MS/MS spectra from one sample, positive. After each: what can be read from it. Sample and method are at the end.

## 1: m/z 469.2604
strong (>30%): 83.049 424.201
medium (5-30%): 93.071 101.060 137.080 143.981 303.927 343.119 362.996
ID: Neutral losses: C2H7N to 424.201. By mass alone: 101.060 C5H9O2+, 83.049 C5H7O+. No formula scored well. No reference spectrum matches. RT = 292 s Energy setting: 40.

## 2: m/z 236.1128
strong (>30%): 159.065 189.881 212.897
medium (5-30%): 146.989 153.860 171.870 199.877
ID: Composition C9H18NO6+; not identified further. Much of the strong signal is not assigned to this ion. RT = 307 s Energy setting: 40.

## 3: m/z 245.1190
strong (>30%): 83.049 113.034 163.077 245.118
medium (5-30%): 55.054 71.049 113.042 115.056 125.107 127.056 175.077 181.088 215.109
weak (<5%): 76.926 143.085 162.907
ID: Neutral losses: CH2O to 215.109. By mass alone: 83.049 C5H7O+, 71.049 C4H7O+, 55.054 C4H7+. No formula scored well. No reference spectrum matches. RT = 280 s Energy setting: 40.

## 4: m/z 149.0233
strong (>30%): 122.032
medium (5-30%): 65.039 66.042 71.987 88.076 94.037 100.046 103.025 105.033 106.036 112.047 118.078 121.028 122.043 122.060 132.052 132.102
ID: Tentative composition C8H5O3+. Much of the strong signal is not assigned to this ion. RT = 288 s Energy setting: 40.

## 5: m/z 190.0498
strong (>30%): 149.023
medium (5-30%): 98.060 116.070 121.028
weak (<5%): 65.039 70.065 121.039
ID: Tentative composition C10H8NO3+. Estimated probability 0.86. The spectrum may be mixed. RT = 286 s Energy setting: 40.
Peak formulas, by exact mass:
  121.028: C7H5O2+ loss of C3H3NO
  149.023: C8H5O3+ loss of C2H3N

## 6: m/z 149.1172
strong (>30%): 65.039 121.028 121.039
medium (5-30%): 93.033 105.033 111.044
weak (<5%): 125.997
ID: Tentative composition C7H17O3+. The spectrum may be mixed. RT = 300 s Energy setting: 40.

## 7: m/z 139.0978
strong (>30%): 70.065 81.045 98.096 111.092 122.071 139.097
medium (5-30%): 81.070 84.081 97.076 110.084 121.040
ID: Composition C6H11N4+; not identified further. The spectrum may be mixed. RT = 307 s Energy setting: 40.

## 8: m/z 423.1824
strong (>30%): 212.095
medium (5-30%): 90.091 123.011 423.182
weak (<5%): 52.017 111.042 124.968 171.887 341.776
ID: Tentative composition C14H35N2O8S2+. Estimated probability 0.82. RT = 281 s Energy setting: 40.
Peak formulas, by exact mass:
  90.091: C4H12NO+
  123.011: C3H7O3S+
  212.095: C7H18NO4S+
  423.182: C14H35N2O8S2+ precursor

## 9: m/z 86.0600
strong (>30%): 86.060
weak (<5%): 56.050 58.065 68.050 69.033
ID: [M+H]+ of C4H7NO; a weak lead is 2-Pyrrolidinone, OC1=NCCC1 or something close to it. Estimated probability 0.64. RT = 292 s Energy setting: 40.
Peak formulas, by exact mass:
  56.050: C3H6N+ loss of CH2O
  58.065: C3H8N+ loss of CO
  68.050: C4H6N+ loss of H2O
  69.033: C4H5O+ loss of NH3
  86.060: C4H8NO+ precursor
Chance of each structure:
  2-Pyrrolidinone, OC1=NCCC1 as [M+H]+ 0.16
  gamma-Aminobutyric acid, NCCCC(=O)O as [M+H-H2O]+ 0.05
  none of these 0.79

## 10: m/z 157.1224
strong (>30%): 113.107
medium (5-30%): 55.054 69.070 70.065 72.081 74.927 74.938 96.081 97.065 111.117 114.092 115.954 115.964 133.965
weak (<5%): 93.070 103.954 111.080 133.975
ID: By mass alone: 114.092 C6H12NO+, 113.107 C6H13N2+, 111.117 C8H15+, 97.065 C6H9O+, 96.081 C6H10N+, 69.070 C5H9+, 55.054 C4H7+. No formula scored well. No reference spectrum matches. The spectrum may be mixed. RT = 298 s Energy setting: 40.

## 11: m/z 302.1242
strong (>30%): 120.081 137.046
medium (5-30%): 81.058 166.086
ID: Tentative composition C14H16N5O3+. Estimated probability 0.76. RT = 302 s Energy setting: 40.
Peak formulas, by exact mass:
  120.081: C8H10N+ loss of C6H6N4O3
  137.046: C5H5N4O+ loss of C9H11NO2
  166.086: C9H12NO2+ loss of C5H4N4O

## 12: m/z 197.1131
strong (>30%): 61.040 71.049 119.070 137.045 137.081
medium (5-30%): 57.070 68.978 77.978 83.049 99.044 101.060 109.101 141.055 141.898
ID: Tentative composition C6H17N2O5+. Estimated probability 0.74. RT = 296 s Energy setting: 40.
Peak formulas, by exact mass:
  57.070: C4H9+ loss of C2H8N2O5
  71.049: C4H7O+ loss of C2H10N2O4
  83.049: C5H7O+ loss of CH10N2O4
  99.044: C5H7O2+ loss of CH10N2O3
  101.060: C5H9O2+ loss of CH8N2O3
  119.070: C5H11O3+ loss of CH6N2O2
  137.045: C4H9O5+ loss of C2H8N2
  137.081: C5H13O4+ loss of CH4N2O

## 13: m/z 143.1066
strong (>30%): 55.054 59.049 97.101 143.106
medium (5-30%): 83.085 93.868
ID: C8H15O2+; most likely C8H14O2 as [M+H]+. No structure assigned. Estimated probability 0.70. RT = 285 s Energy setting: 40.
Peak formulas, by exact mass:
  55.054: C4H7+ loss of C4H8O2
  59.049: C3H7O+ loss of C5H8O
  83.085: C6H11+ loss of C2H4O2
  97.101: C7H13+ loss of CH2O2
  143.106: C8H15O2+ precursor

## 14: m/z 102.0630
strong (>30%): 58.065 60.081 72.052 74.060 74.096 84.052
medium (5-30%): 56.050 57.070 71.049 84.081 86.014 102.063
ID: Neutral losses: H2O to 84.052, CH2O to 72.052. No formula scored well. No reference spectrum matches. The spectrum may be mixed. RT = 282 s Energy setting: 40.

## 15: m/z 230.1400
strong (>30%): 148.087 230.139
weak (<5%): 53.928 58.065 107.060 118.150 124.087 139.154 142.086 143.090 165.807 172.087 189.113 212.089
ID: C12H16N5+; most likely C12H15N5 as [M+H]+. No structure assigned. Estimated probability 0.88. RT = 289 s Energy setting: 40.
Peak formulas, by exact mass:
  58.065: C3H8N+ loss of C9H8N4
  107.060: C6H7N2+ loss of C6H9N3
  124.087: C6H10N3+ loss of C6H6N2
  148.087: C8H10N3+ loss of C4H6N2
  172.087: C10H10N3+ loss of C2H6N2
  189.113: C10H13N4+ loss of C2H3N
  230.139: C12H16N5+ precursor
Chance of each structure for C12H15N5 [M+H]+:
  Cc1cc(Nc2nc(C)cc(C)n2)nc(C)n1 (in silico) 0.06
  Cc1cc(C)nc(Nc2nc(C)cc(C)n2)n1 0.05
  Cc1cc(Nc2cc(C)nc(C)n2)nc(C)n1 0.04
  none of these 0.85

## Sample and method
Acquired on: Thermo Q Exactive HF-X Orbitrap
Sample metadata: run type: pooled QC; method: data-dependent MS/MS, positive mode; material: Brain; chromatography: HILIC; SeQuant ZIC- pHILIC (150 x 2.1mm,5um)
Study: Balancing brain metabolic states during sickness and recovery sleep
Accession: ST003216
